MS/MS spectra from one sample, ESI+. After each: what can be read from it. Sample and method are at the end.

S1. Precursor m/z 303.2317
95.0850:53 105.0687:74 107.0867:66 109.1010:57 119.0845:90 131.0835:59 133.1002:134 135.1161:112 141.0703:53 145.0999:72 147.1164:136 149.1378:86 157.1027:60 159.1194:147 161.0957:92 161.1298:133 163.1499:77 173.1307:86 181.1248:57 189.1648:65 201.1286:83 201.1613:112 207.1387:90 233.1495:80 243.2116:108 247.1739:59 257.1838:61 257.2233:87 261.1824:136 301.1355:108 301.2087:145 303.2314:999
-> Ion formula C20H31O2+; adduct and structure open. Retention 7.6 min.

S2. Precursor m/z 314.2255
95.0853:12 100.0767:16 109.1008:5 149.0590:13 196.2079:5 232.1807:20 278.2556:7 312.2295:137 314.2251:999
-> Fragments with one fitting formula: 100.0767 C5H10NO+, 95.0853 C7H11+. Retention 7.6 min.

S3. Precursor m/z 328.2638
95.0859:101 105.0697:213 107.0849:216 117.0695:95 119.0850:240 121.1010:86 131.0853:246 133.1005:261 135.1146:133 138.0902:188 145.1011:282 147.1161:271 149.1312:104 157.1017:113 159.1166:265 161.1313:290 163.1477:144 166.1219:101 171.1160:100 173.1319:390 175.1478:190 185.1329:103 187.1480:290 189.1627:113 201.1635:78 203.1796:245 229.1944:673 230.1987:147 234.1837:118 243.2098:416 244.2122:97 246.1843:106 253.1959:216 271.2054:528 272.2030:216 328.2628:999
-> Ranked ion formulas (unconfirmed): C22H34NO+ (score 0.84, explains 92%). Under C22H34NO+: peaks explained: 271.2054 C19H27O+, 253.1959 C19H25+, 246.1843 C16H24NO+, 243.2098 C18H27+, 234.1837 C15H24NO+, 229.1944 C17H25+, 203.1796 C15H23+, 201.1635 C15H21+, 189.1627 C14H21+, 187.1480 C14H19+, 185.1329 C14H17+, 175.1478 C13H19+, 173.1319 C13H17+, 171.1160 C13H15+, 166.1219 C10H16NO+, 163.1477 C12H19+, 161.1313 C12H17+, 159.1166 C12H15+, 157.1017 C12H13+, 147.1161 C11H15+, 145.1011 C11H13+, 138.0902 C8H12NO+, 133.1005 C10H13+, 131.0853 C10H11+, 121.1010 C9H13+, 119.0850 C9H11+, 117.0695 C9H9+, 107.0849 C8H11+, 105.0697 C8H9+, 95.0859 C7H11+. Retention 7.7 min.

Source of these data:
Sample origin: Cyanobacteria
Mass spectrometer: maXis
Title: Cyanobacteria Plate 32 33 34
Repository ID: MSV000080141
